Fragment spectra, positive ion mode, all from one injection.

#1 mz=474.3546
474.356 (100) [precursor]
362.231 (61) [C21H32NO4+]
250.107 (10) [C13H16NO4+]
229.126 (5)
363.233 (5)
195.071 (3)
210.107 (2)
170.094 (2)
332.001 (2)
364.239 (2)
232.093 (2)
207.184 (2)
207.104 (2)
297.201 (2)
Assignment: Best ion formula, uncertain: C29H48NO4+. This scan alone may not settle the call. Observed at 9.3 min.

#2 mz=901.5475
605.239 (100) [C35H33N4O6+]
606.237 (33) [C36H34N2O7+•]
623.249 (24) [C35H35N4O7+]
661.309 (16)
575.253 (15) [C36H35N2O5+]
885.547 (11)
574.206 (9)
886.558 (9)
624.257 (8)
545.217 (8) [C33H29N4O4+]
563.225 (6)
546.222 (5) [C30H32N3O7+]
573.212 (5) [C34H29N4O5+]
576.261 (5)
Assignment: Likely formula C55H72N4O7 ([M+H]+, ion C55H73N4O7+). Likely class: Tetrapyrroles and derivatives. Observed at 9.6 min.
Chance of each structure for C55H72N4O7 [M+H]+: C=Cc1c(C)c2cc3nc(c4c5[nH]c(cc6nc(cc1[nH]2)C(C=O)=C6CC)c(C)c5C(=O)C4(O)C(=O)OC)C(CCC(=O)OCC=C(C)CCCC(C)CCCC(C)CCCC(C)C)C3C, p=52%; something else, p=48%

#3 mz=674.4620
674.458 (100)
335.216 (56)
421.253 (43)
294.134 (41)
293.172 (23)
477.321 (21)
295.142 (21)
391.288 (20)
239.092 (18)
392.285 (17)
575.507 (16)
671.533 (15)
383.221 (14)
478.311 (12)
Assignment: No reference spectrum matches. Formula: undetermined. Observed at 9.6 min.

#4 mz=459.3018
291.114 (100) [C16H20O3P+]
347.176 (84) [C20H28O3P+]
235.052 (54) [C12H12O3P+]
348.178 (30)
236.052 (14)
292.123 (13) [C16H21O3P+•]
291.161 (8)
387.316 (7)
303.186 (6)
355.289 (6)
272.157 (5)
348.820 (5)
263.049 (5)
195.000 (5)
Assignment: Likely formula C28H43O3P ([M+H]+, ion C28H44O3P+). Likely class: Benzene and substituted derivatives. Observed at 9.4 min.
Chance of each structure for C28H43O3P [M+H]+: bis(2,4-ditert-butylphenyl) hydrogen phosphite, CC(C)(C)c1ccc(OP(O)Oc2ccc(C(C)(C)C)cc2C(C)(C)C)c(C(C)(C)C)c1, p=49%; bis(3,5-ditert-butylphenyl) hydrogen phosphite, CC(C)(C)c1cc(OP(O)Oc2cc(C(C)(C)C)cc(C(C)(C)C)c2)cc(C(C)(C)C)c1, p=3%; bis(3,4-ditert-butylphenyl) hydrogen phosphite, CC(C)(C)c1ccc(OP(O)Oc2ccc(C(C)(C)C)c(C(C)(C)C)c2)cc1C(C)(C)C, p=3%; something else, p=45%

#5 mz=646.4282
646.429 (100) [precursor]
586.408 (42) [C33H57NNaO6+ (C2H4O2 lost)]
474.280 (13) [C25H41NNaO6+]
534.303 (10) [C27H45NNaO8+]
587.412 (10)
280.152 (10) [C13H23NNaO4+]
262.145 (8) [C15H20NO3+]
475.281 (5)
526.384 (5)
535.308 (4)
234.149 (4) [C14H20NO2+]
298.166 (3)
588.406 (3)
281.154 (3)
Assignment: Best ion formula, uncertain: C35H61NNaO8+. Observed at 9.2 min.

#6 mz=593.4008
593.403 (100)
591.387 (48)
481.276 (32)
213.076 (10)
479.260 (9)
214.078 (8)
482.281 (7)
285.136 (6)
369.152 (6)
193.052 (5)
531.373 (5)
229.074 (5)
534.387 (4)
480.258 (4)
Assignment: Likely formula C32H58O8 ([M+Na]+, ion C32H58NaO8+). Observed at 9.6 min.

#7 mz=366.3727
284.294 (100) [C18H38NO+ (C6H10 lost)]
285.300 (18)
366.374 (12) [precursor]
Assignment: [M+H]+ of C24H47NO; a weak lead is N-cyclohexyloctadecanamide, CCCCCCCCCCCCCCCCCC(=O)NC1CCCCC1 or something close to it. Observed at 9.7 min.
Chance of each structure for C24H47NO [M+H]+: N-cyclohexyloctadecanamide, CCCCCCCCCCCCCCCCCC(=O)NC1CCCCC1, p=66%; something else, p=34%

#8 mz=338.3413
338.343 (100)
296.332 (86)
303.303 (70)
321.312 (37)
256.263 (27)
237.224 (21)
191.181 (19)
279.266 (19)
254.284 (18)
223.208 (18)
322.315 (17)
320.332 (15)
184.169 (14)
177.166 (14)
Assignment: Ion formula C22H44NO+; adduct and structure open. This scan alone may not settle the call. Observed at 9.2 min.

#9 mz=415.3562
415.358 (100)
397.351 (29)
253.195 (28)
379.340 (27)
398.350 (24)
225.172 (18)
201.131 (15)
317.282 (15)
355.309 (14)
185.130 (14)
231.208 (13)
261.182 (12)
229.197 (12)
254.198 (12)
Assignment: Best ion formula, uncertain: C28H47O2+. Observed at 9.2 min.

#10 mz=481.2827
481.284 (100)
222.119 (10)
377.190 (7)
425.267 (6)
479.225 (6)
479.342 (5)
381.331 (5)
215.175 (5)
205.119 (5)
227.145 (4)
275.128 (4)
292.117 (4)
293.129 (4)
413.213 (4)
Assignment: Best ion formula, uncertain: C28H43NaO3P+. This ion alone may not settle the call. Observed at 9.4 min.

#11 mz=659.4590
659.460 (100) [precursor]
599.439 (47) [C34H60N2NaO5+ (C2H4O2 lost)]
657.436 (34)
547.331 (28)
600.439 (27)
577.467 (20)
417.267 (15)
269.150 (13)
333.138 (12)
487.313 (11) [C26H44N2NaO5+]
381.272 (11) [C19H38N2NaO4+]
443.319 (11)
578.466 (11) [C34H62N2O5+•]
445.269 (8) [C23H38N2NaO5+]
Assignment: Likely formula C36H64N2O7 ([M+Na]+, ion C36H64N2NaO7+). Likely class: Carboxylic acids and derivatives. This scan alone may not settle the call. Observed at 9.5 min.

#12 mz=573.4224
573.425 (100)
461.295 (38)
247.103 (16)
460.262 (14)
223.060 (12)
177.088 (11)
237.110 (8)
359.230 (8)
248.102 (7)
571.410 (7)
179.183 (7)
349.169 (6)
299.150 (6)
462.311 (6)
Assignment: Best ion formula, uncertain: C32H58N2NaO5+. This ion alone may not settle the call. Observed at 9.4 min.

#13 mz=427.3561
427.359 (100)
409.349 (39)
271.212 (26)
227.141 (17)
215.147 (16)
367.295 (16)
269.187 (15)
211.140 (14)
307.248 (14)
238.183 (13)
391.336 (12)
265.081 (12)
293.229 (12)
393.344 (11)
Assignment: Best ion formula, uncertain: C29H47O2+. Some main peaks are unassigned, so the spectrum may be mixed. Observed at 9.3 min.

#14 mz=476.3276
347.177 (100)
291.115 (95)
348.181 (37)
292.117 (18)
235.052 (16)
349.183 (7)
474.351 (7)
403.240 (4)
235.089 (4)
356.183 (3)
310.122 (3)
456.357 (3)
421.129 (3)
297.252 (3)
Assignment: Best ion formula, uncertain: C30H42N3O2+. This scan alone may not settle the call. Observed at 9.4 min.

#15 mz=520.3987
250.145 (100) [C14H20NO3+]
520.400 (40) [precursor]
296.149 (37) [C15H22NO5+]
278.139 (28) [C15H20NO4+]
408.273 (20) [C23H38NO5+]
191.106 (15) [C12H15O2+]
251.148 (15)
232.136 (11)
209.115 (9)
237.114 (6)
409.275 (5)
190.123 (5) [C12H16NO+]
505.359 (4)
188.108 (4) [C12H14NO+]
Assignment: Best ion formula, uncertain: C31H54NO5+. This scan alone may not settle the call. Observed at 9.6 min.

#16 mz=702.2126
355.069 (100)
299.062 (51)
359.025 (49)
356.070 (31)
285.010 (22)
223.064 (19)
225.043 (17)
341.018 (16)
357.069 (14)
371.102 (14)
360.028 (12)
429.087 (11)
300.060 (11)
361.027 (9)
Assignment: Reads as siloxane background ion. Observed at 9.6 min.

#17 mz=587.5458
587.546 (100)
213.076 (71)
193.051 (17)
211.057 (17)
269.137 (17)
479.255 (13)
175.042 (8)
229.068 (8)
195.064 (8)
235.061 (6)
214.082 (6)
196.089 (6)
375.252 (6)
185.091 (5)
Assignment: Best ion formula, uncertain: C36H72N2NaO2+. This ion alone may not settle the call. Observed at 9.6 min.

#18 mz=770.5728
184.074 (100) [C5H15NO4P+]
767.649 (42)
766.657 (34)
273.221 (25) [C19H29O+]
420.345 (18) [C26H46NO3+]
767.475 (18)
290.246 (15)
500.391 (14)
291.236 (14)
501.397 (12)
768.473 (11)
341.304 (11) [C21H41O3+]
768.658 (10)
309.259 (9) [C23H33+]
Assignment: Best ion formula, uncertain: C43H81NO8P+. This scan alone may not settle the call. Observed at 9.4 min.

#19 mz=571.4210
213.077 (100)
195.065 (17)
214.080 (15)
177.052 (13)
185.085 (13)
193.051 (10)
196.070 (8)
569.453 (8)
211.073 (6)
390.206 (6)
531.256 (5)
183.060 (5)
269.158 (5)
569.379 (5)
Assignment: Best ion formula, uncertain: C32H59O8+. This scan alone may not settle the call. Observed at 9.6 min.

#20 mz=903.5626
605.237 (100) [C35H33N4O6+]
903.551 (57)
885.557 (51)
575.265 (48) [C35H35N4O4+]
607.254 (44) [C35H35N4O6+]
623.243 (41)
661.302 (35) [C39H41N4O6+]
662.306 (26) [C39H42N4O6+•]
545.218 (26) [C33H29N4O4+]
606.242 (24)
576.275 (19) [C37H38NO5+]
886.555 (19)
625.265 (12) [C35H37N4O7+]
589.253 (11)
Assignment: Likely formula C55H74N4O7 ([M+H]+, ion C55H75N4O7+). Likely class: Tetrapyrroles and derivatives. This scan alone may not settle the call. Observed at 9.5 min.

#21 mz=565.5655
310.310 (100) [C20H40NO+]
282.279 (75) [C18H36NO+]
311.315 (31)
281.292 (23)
309.325 (19) [C20H41N2+]
299.304 (15)
283.280 (15)
327.340 (14)
300.307 (4)
201.127 (4)
261.150 (4)
326.968 (3)
456.310 (3)
455.286 (3)
Assignment: [M+H]+ of C36H72N2O2; probably N-[2-(hexadecanoylamino)ethyl]octadecanamide, CCCCCCCCCCCCCCCCCC(=O)NCCNC(=O)CCCCCCCCCCCCCCC or a near isomer. Likely class: Fatty Acyls. This scan alone may not settle the call. Observed at 9.5 min.
Chance of each structure for C36H72N2O2 [M+H]+: N-[2-(hexadecanoylamino)ethyl]octadecanamide, CCCCCCCCCCCCCCCCCC(=O)NCCNC(=O)CCCCCCCCCCCCCCC, p=73%; something else, p=27%

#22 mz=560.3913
560.391 (100) [precursor]
500.371 (53) [C29H51NNaO4+ (C2H4O2 lost)]
388.246 (35) [C21H35NNaO4+]
254.139 (25) [C13H20NO4+]
448.266 (25) [C23H39NNaO6+]
501.372 (17)
236.126 (16) [C11H19NNaO3+]
386.226 (10)
449.270 (9)
558.375 (7)
305.174 (6) [C18H25O4+]
446.251 (6) [C23H37NNaO6+]
252.126 (6)
389.248 (5)
Assignment: Likely formula C31H55NO6 ([M+Na]+, ion C31H55NNaO6+). Observed at 9.2 min.

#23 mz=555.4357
236.128 (100) [C13H18NO3+]
254.138 (49) [C13H20NO4+]
190.124 (29)
237.131 (16)
252.128 (10)
218.117 (9) [C13H16NO2+]
255.144 (9)
303.156 (7) [C13H23N2O6+]
208.134 (6) [C12H18NO2+]
209.115 (5)
191.123 (5)
299.063 (4)
180.135 (4)
274.103 (4)
Assignment: Best ion formula, uncertain: C31H59N2O6+. Likely class: Fatty Acyls. This ion alone may not settle the call. Observed at 9.3 min.

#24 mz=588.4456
213.075 (100) [C10H13O5+]
211.060 (20) [C10H11O5+]
193.050 (20) [C10H9O4+]
479.263 (19)
229.073 (13)
195.065 (8) [C10H11O4+]
185.085 (7)
285.132 (6) [C14H21O6+]
214.082 (6)
196.070 (5)
269.139 (5) [C14H21O5+]
367.150 (5)
181.052 (4)
546.371 (4)
Assignment: Best ion formula, uncertain: C32H62NO8+. This ion alone may not settle the call. Observed at 9.6 min.

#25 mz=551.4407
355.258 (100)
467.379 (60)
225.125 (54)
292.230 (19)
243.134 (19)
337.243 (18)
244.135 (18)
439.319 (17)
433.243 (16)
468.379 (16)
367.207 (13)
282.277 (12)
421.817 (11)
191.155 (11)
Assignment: Best ion formula, uncertain: C32H59N2O5+. This scan alone may not settle the call. Observed at 9.5 min.

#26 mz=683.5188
308.149 (100) [C16H22NO5+]
290.138 (21) [C16H20NO4+]
251.091 (18) [C13H15O5+]
309.151 (17)
244.133 (15) [C15H18NO2+]
272.128 (13) [C16H18NO3+]
280.157 (13) [C18H20N2O+•]
262.139 (10)
216.142 (8)
234.149 (6) [C14H20NO2+]
364.216 (5)
306.141 (4)
362.201 (4)
218.150 (3)
Assignment: Best ion formula, uncertain: C38H71N2O8+. This ion alone may not settle the call. Observed at 9.7 min.

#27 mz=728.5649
276.268 (100) [C19H34N+]
589.510 (41)
277.272 (23)
530.492 (22) [C35H64NO2+]
294.281 (20)
308.151 (19)
368.318 (16)
272.259 (12) [C16H34NO2+]
184.075 (11) [C12H10NO+]
531.499 (10) [C32H67O5+]
259.240 (10)
590.548 (9) [C38H72NO3+]
253.249 (9)
265.255 (8)
Assignment: Best ion formula, uncertain: C41H78NO9+. This scan alone may not settle the call. Observed at 9.7 min.

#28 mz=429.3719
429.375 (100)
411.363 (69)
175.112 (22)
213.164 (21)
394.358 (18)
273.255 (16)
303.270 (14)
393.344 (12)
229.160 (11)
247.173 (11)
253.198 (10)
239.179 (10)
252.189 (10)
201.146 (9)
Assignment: Ion formula C29H49O2+; adduct and structure open. Observed at 9.5 min.

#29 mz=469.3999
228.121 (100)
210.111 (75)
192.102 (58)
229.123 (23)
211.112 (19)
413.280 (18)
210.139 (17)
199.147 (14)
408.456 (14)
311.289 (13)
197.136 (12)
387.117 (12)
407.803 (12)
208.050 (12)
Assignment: Best ion formula, uncertain: C27H53N2O4+. This ion alone may not settle the call. Observed at 9.3 min.

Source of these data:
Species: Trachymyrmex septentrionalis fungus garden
MS platform: maXis
Study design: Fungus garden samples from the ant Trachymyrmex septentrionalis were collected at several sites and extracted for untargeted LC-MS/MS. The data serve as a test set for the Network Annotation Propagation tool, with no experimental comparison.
Method: C18 reversed phase, ESI, maXis Q-TOF
Extract: dichloromethane/methanol
Material: fungus garden
Title: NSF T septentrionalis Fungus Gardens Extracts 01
